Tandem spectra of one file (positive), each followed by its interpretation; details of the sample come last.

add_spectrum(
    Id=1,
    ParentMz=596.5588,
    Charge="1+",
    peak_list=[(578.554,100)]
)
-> Tentative composition C37H74NO4+. tR 22.1 min.

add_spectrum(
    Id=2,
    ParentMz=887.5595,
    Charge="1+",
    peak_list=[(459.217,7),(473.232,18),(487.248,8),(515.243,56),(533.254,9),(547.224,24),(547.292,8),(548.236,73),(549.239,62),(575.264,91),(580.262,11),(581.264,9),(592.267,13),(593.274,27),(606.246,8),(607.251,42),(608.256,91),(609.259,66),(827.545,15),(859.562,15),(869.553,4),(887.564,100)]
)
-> Tentative composition C55H73N4O6+. What was isolated is the M+2 isotope of that ion. tR 22.2 min.

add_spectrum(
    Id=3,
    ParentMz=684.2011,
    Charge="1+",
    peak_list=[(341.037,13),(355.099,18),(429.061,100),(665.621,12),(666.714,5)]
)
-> Reads as siloxane background ion. This scan alone may not settle the call. tR 22.0 min.

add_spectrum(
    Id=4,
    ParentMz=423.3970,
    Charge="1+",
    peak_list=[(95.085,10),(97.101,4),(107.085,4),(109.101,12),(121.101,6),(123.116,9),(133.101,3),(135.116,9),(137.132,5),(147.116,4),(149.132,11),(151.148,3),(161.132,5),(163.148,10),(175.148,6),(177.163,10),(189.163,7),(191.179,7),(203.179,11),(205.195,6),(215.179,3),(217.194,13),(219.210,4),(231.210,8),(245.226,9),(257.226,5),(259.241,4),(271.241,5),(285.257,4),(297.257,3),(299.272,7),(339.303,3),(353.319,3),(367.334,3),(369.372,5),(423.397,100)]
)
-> Tentative composition C31H51+. tR 22.1 min.
Peak assignments: 423.397 precursor; 367.334 C27H43+ (loss of C4H8); 353.319 C26H41+ (loss of C5H10); 339.303 C25H39+ (loss of C6H12); 299.272 C22H35+ (loss of C9H16); 297.257 C22H33+ (loss of C9H18); 285.257 C21H33+ (loss of C10H18); 271.241 C20H31+ (loss of C11H20); 259.241 C19H31+ (loss of C12H20); 257.226 C19H29+ (loss of C12H22); 245.226 C18H29+ (loss of C13H22); 231.210 C17H27+ (loss of C14H24); 219.210 C16H27+; 217.194 C16H25+; 215.179 C16H23+; 205.195 C15H25+; 203.179 C15H23+; 191.179 C14H23+; 189.163 C14H21+; 177.163 C13H21+; 175.148 C13H19+; 163.148 C12H19+; 161.132 C12H17+; 151.148 C11H19+; 149.132 C11H17+; 147.116 C11H15+; 137.132 C10H17+; 135.116 C10H15+; 133.101 C10H13+; 123.116 C9H15+; 121.101 C9H13+; 109.101 C8H13+; 107.085 C8H11+; 97.101 C7H13+; 95.085 C7H11+

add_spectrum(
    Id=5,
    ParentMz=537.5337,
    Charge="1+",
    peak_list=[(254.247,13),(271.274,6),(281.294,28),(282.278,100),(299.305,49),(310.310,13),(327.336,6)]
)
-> [M+H]+ of C34H68N2O2; a weak lead is N-[2-(hexadecanoylamino)ethyl]hexadecanamide, CCCCCCCCCCCCCCCC(=O)NCCNC(=O)CCCCCCCCCCCCCCC or something close to it. Class: Fatty Acyls. tR 21.8 min.
Ranked candidates for C34H68N2O2 [M+H]+: N-[2-(hexadecanoylamino)ethyl]hexadecanamide, CCCCCCCCCCCCCCCC(=O)NCCNC(=O)CCCCCCCCCCCCCCC: 57%; CCCCCCCCCCCCCCCCCC(=O)NCCNC(=O)CCCCCCCCCCCCC (in silico): 4%; other: 39%
Peak assignments: 327.336 C20H43N2O+; 310.310 C20H40NO+; 299.305 C18H39N2O+; 282.278 C18H36NO+; 281.294 C18H37N2+; 271.274 C16H35N2O+; 254.247 C16H32NO+

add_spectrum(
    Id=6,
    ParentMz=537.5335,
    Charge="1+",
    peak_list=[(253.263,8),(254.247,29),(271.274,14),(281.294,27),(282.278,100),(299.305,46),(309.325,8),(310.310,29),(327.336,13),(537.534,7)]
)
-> [M+H]+ of C34H68N2O2; a weak lead is N-[2-(hexadecanoylamino)ethyl]hexadecanamide, CCCCCCCCCCCCCCCC(=O)NCCNC(=O)CCCCCCCCCCCCCCC or something close to it. Class: Fatty Acyls. tR 22.0 min.
Ranked candidates for C34H68N2O2 [M+H]+: N-[2-(hexadecanoylamino)ethyl]hexadecanamide, CCCCCCCCCCCCCCCC(=O)NCCNC(=O)CCCCCCCCCCCCCCC: 57%; CCCCCCCCCCCCCCCCCC(=O)NCCNC(=O)CCCCCCCCCCCCC (in silico): 4%; other: 39%
Peak assignments: 537.534 precursor; 327.336 C20H43N2O+; 310.310 C20H40NO+; 309.325 C20H41N2+; 299.305 C18H39N2O+; 282.278 C18H36NO+; 281.294 C18H37N2+; 271.274 C16H35N2O+; 254.247 C16H32NO+; 253.263 C16H33N2+

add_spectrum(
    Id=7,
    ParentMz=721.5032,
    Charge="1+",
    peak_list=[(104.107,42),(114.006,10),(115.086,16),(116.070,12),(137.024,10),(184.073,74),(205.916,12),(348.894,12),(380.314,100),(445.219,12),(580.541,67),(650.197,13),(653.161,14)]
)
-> Small ions: 116.070 C5H10NO2+, 115.086 C5H11N2O+, 104.107 C5H14NO+. tR 22.1 min.

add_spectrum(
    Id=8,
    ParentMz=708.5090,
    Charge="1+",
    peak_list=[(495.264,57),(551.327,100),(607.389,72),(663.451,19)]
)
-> Precursor loses C2H7N to 663.451. Formula candidates: C44H71NO4P+ (score 0.10, explains 97%). tR 21.7 min.

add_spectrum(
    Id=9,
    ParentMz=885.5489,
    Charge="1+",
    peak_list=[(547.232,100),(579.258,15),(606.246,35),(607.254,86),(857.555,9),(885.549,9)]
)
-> [M+H]+ of C55H72N4O6; a weak lead is Pheophytin-b, C=Cc1c(C)c2cc3nc(c4c5[nH]c(cc6nc(cc1[nH]2)C(C=O)=C6CC)c(C)c5C(=O)C4C(=O)OC)C(CCC(=O)OCC=C(C)CCCC(C)CCCC(C)CCCC(C)C)C3C or something close to it. Class: Tetrapyrroles and derivatives. tR 22.1 min.
Ranked candidates for C55H72N4O6 [M+H]+: Pheophytin-b, C=Cc1c(C)c2cc3nc(c4c5[nH]c(cc6nc(cc1[nH]2)C(C=O)=C6CC)c(C)c5C(=O)C4C(=O)OC)C(CCC(=O)OCC=C(C)CCCC(C)CCCC(C)CCCC(C)C)C3C: 67%; other: 33%
Peak assignments: 885.549 precursor; 857.555 C54H73N4O5+ (loss of CO); 607.254 C35H35N4O6+; 606.246 C35H34N4O6+•; 579.258 C34H35N4O5+; 547.232 C33H31N4O4+

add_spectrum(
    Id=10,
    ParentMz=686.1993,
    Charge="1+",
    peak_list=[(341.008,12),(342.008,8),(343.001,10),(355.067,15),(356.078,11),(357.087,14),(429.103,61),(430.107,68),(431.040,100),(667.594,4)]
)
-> Reads as siloxane background ion. This scan alone may not settle the call. tR 22.0 min.

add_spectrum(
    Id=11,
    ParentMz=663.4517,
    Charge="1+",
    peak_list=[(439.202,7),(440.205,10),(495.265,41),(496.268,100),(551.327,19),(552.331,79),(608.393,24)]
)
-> Ion formula C42H64O4P+; adduct and structure open. Some main peaks are unassigned, so the spectrum may be mixed. tR 21.8 min.

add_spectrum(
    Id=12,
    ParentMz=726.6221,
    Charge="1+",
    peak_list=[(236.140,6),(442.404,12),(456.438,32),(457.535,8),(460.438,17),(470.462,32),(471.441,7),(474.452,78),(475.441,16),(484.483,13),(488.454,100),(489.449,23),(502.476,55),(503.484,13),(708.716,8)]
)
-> Ion formula C43H84NO7+; adduct and structure open. This scan alone may not settle the call. tR 22.0 min.

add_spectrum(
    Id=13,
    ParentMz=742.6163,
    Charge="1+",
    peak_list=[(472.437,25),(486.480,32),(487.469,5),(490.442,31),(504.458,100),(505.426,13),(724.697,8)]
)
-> Ion formula C43H84NO8+; adduct and structure open. This scan alone may not settle the call. tR 22.0 min.

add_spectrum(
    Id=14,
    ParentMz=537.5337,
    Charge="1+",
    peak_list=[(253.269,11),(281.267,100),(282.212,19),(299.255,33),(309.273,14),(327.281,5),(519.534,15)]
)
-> Ion formula C34H69N2O2+; adduct and structure open. This scan alone may not settle the call. Some main peaks are unassigned, so the spectrum may be mixed. tR 21.8 min.

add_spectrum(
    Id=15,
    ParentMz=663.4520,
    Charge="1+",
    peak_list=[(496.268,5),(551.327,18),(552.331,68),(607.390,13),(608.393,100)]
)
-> Likely formula C42H63O4P ([M+H]+, ion C42H64O4P+). tR 22.1 min.

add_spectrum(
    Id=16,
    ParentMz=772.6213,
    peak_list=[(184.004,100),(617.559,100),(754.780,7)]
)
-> Tentative composition C44H87NO7P+. This scan alone may not settle the call. tR 22.0 min.

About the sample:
Source given for the study: soil microbial community
Acquired on: LTQ Orbitrap Velos Pro
Method: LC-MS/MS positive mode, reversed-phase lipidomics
Time: 20 min after wet-up
Treatment: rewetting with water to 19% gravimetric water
Material: arid grassland soil
Data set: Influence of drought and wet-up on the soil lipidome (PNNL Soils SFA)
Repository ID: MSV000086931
